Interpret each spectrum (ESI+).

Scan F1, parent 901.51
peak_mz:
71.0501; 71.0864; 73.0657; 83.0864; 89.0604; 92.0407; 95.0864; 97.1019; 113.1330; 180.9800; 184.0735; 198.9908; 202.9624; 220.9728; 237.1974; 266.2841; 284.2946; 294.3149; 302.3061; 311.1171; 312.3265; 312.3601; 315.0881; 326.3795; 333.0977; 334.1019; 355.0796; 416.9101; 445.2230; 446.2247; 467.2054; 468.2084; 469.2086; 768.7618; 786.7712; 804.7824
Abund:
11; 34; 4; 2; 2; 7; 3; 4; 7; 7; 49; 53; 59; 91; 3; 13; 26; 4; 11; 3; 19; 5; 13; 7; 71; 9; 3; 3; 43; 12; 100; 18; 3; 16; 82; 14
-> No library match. Formula: undetermined. Low-mass fragments fit 113.1330 C8H17+, 71.0864 C5H11+, 71.0501 C4H7O+. tR 15.8 min.

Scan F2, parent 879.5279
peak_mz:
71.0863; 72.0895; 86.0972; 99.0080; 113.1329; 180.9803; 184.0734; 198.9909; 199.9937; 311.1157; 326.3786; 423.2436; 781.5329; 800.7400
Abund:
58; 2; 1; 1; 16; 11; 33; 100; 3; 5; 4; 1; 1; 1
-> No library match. Formula: undetermined. Low-mass fragments fit 113.1329 C8H17+, 71.0863 C5H11+. tR 15.9 min.

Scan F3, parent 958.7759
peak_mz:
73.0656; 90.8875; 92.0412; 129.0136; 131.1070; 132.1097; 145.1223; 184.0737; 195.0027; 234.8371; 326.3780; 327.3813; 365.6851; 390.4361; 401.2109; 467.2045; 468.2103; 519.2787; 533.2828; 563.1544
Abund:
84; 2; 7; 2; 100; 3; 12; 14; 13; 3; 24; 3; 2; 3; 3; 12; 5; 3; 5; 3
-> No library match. Formula: undetermined. Low-mass fragments fit 131.1070 C7H15O2+, 73.0656 C4H9O+. tR 15.9 min.

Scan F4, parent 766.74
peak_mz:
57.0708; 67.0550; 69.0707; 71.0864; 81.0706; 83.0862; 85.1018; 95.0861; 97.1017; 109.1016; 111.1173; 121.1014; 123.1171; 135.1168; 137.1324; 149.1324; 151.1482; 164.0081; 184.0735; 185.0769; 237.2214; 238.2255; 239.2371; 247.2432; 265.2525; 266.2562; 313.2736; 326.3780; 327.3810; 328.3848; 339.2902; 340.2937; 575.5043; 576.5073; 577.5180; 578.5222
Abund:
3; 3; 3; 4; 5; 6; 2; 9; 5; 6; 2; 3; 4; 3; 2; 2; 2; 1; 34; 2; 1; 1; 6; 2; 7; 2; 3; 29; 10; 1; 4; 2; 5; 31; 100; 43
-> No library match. Formula: undetermined. Low-mass fragments fit 109.1016 C8H13+, 95.0861 C7H11+, 83.0862 C6H11+. tR 16.0 min.

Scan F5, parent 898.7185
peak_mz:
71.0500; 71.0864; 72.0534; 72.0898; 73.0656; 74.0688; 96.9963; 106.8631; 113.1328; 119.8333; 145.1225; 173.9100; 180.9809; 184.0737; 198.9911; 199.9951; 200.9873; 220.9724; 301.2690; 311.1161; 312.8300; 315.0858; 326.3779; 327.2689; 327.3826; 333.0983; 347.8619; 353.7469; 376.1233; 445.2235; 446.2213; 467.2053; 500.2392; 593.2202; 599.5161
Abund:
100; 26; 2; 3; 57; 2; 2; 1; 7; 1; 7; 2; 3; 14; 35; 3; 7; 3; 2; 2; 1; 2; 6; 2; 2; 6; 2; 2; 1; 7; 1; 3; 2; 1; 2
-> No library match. Formula: undetermined. Low-mass fragments fit 145.1225 C8H17O2+, 113.1328 C8H17+, 73.0656 C4H9O+, 71.0864 C5H11+, 71.0500 C4H7O+. tR 16.0 min.

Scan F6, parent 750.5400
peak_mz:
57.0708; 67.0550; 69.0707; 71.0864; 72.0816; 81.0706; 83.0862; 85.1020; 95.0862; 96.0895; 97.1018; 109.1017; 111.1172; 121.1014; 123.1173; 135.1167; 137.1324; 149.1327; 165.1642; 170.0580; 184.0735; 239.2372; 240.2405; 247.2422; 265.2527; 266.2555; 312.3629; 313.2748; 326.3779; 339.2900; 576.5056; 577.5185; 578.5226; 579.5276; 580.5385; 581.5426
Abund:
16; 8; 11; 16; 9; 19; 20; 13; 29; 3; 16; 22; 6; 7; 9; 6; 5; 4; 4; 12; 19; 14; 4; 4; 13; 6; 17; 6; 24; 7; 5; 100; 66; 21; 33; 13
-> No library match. Formula: undetermined. Low-mass fragments fit 135.1167 C10H15+, 123.1173 C9H15+, 121.1014 C9H13+, 111.1172 C8H15+, 109.1017 C8H13+, 97.1018 C7H13+, 95.0862 C7H11+, 85.1020 C6H13+, 83.0862 C6H11+, 81.0706 C6H9+, 72.0816 C4H10N+, 71.0864 C5H11+, 69.0707 C5H9+, 67.0550 C5H7+. tR 16.1 min.

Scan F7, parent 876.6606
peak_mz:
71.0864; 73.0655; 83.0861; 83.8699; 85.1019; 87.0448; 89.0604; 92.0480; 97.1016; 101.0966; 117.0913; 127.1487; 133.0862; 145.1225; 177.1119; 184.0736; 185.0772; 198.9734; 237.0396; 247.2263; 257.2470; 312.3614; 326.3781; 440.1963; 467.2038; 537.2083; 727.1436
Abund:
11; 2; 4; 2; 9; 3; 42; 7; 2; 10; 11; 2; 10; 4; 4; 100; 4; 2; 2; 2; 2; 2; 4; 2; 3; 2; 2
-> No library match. Formula: undetermined. Low-mass fragments fit 133.0862 C6H13O3+, 117.0913 C6H13O2+, 101.0966 C6H13O+, 89.0604 C4H9O2+, 85.1019 C6H13+, 71.0864 C5H11+. Possible markers: 89.0604 (polyethylene glycol unit). tR 16.1 min.

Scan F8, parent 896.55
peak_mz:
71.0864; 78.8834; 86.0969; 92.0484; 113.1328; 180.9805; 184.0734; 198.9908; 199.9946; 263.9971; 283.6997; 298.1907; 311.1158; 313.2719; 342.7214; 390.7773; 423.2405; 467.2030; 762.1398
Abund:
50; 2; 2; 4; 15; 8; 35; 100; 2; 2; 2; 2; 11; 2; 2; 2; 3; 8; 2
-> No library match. Formula: undetermined. Low-mass fragments fit 113.1328 C8H17+, 71.0864 C5H11+. tR 16.1 min.

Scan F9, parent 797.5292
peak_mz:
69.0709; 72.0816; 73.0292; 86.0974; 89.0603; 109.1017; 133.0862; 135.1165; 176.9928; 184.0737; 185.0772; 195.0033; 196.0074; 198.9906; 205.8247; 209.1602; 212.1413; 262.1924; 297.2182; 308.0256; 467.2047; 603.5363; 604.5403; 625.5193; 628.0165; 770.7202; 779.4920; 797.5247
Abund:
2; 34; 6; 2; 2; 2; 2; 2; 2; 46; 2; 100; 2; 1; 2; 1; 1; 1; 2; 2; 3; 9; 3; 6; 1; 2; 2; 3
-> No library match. Formula: undetermined. Low-mass fragments fit 73.0292 C3H5O2+, 72.0816 C4H10N+. tR 16.4 min.

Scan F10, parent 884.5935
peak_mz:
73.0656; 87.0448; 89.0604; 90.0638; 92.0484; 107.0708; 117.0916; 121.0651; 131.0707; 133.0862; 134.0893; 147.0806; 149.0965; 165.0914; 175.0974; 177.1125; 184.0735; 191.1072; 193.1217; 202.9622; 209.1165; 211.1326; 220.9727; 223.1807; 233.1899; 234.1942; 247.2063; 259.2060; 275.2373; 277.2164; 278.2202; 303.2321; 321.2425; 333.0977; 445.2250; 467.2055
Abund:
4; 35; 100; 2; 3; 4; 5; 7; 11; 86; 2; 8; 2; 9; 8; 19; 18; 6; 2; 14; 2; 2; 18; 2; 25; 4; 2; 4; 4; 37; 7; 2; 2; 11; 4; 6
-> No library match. Formula: undetermined. Low-mass fragments fit 133.0862 C6H13O3+, 131.0707 C6H11O3+, 121.0651 C8H9O+, 89.0604 C4H9O2+, 87.0448 C4H7O2+. Possible markers: 133.0862 (polyethylene glycol unit), 89.0604 (polyethylene glycol unit). tR 16.4 min.

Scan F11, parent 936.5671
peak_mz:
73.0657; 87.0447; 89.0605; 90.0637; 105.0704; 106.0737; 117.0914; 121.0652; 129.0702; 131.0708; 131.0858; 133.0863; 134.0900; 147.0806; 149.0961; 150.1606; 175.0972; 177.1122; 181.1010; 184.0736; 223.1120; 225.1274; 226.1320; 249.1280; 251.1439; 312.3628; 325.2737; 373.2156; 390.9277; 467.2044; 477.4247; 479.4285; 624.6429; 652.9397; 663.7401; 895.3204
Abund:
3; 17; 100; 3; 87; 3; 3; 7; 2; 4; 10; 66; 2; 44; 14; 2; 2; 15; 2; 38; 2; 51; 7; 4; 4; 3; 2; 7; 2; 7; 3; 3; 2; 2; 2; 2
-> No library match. Formula: undetermined. Low-mass fragments fit 133.0863 C6H13O3+, 131.0858 C10H11+, 121.0652 C8H9O+, 105.0704 C8H9+, 89.0605 C4H9O2+, 87.0447 C4H7O2+. Possible markers: 133.0863 (polyethylene glycol unit), 89.0605 (polyethylene glycol unit). tR 16.5 min.

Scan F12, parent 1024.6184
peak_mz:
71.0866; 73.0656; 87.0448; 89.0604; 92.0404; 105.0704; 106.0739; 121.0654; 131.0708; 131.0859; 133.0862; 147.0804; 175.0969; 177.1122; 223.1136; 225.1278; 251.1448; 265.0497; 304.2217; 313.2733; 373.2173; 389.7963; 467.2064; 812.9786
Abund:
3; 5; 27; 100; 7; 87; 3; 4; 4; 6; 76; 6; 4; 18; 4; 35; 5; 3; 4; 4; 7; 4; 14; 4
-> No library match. Formula: undetermined. Low-mass fragments fit 133.0862 C6H13O3+, 131.0859 C10H11+, 105.0704 C8H9+, 89.0604 C4H9O2+, 87.0448 C4H7O2+. Possible markers: 133.0862 (polyethylene glycol unit), 89.0604 (polyethylene glycol unit). tR 16.5 min.

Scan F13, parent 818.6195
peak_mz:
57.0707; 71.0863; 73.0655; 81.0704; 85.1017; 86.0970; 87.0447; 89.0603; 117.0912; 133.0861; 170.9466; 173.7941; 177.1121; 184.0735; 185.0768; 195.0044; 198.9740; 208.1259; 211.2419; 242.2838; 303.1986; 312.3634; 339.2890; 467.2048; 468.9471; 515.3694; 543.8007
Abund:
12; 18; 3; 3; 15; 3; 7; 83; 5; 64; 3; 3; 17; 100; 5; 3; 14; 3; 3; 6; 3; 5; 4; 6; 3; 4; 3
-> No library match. Formula: undetermined. Low-mass fragments fit 117.0912 C6H13O2+, 89.0603 C4H9O2+, 87.0447 C4H7O2+, 85.1017 C6H13+, 71.0863 C5H11+, 57.0707 C4H9+. Possible markers: 89.0603 (polyethylene glycol unit). tR 16.5 min.

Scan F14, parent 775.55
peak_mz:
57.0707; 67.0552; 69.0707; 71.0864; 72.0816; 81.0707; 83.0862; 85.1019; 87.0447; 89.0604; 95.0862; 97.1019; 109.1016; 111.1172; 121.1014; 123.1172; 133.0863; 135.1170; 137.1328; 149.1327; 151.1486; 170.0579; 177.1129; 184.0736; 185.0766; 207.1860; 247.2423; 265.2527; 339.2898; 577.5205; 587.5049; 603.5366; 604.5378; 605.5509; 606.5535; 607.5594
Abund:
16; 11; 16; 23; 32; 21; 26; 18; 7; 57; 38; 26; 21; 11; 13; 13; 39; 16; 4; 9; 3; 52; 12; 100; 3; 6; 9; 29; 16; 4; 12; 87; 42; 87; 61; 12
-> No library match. Formula: undetermined. Low-mass fragments fit 149.1327 C11H17+, 135.1170 C10H15+, 133.0863 C6H13O3+, 123.1172 C9H15+, 121.1014 C9H13+, 111.1172 C8H15+, 109.1016 C8H13+, 97.1019 C7H13+, 95.0862 C7H11+, 89.0604 C4H9O2+, 87.0447 C4H7O2+, 85.1019 C6H13+, 83.0862 C6H11+, 81.0707 C6H9+, 72.0816 C4H10N+, 71.0864 C5H11+, 69.0707 C5H9+, 67.0552 C5H7+, 57.0707 C4H9+. Possible markers: 133.0863 (polyethylene glycol unit), 89.0604 (polyethylene glycol unit). tR 16.5 min.

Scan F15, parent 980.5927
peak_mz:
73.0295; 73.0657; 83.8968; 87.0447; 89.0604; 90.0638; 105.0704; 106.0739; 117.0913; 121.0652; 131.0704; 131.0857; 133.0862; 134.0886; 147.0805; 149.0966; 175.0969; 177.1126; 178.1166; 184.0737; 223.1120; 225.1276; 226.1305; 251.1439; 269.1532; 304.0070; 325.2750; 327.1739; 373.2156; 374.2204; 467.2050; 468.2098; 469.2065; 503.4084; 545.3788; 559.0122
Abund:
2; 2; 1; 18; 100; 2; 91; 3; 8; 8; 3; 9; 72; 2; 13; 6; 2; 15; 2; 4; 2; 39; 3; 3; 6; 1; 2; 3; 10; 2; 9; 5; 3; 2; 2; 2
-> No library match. Formula: undetermined. Low-mass fragments fit 149.0966 C10H13O+, 133.0862 C6H13O3+, 131.0857 C10H11+, 121.0652 C8H9O+, 117.0913 C6H13O2+, 105.0704 C8H9+, 89.0604 C4H9O2+, 87.0447 C4H7O2+. Possible markers: 133.0862 (polyethylene glycol unit), 89.0604 (polyethylene glycol unit). tR 16.6 min.

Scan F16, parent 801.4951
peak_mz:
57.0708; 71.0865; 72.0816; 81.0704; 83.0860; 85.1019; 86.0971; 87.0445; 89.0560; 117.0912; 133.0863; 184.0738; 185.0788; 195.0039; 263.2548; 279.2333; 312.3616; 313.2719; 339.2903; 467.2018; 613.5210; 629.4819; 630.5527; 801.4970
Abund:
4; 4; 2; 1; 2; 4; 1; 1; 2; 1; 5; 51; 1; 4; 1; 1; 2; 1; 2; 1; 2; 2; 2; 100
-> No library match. Formula: undetermined. Low-mass fragments fit 133.0863 C6H13O3+, 85.1019 C6H13+, 71.0865 C5H11+, 57.0708 C4H9+. tR 16.6 min.

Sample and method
Species: Nostoc punctiforme
Acquired on: Q Exactive
Preparation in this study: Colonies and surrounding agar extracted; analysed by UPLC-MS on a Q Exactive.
Strain: ATCC 29133 (PCC 73102)
Genotype: wild type
Dataset: Nostoc punctiforme ATCC 29133
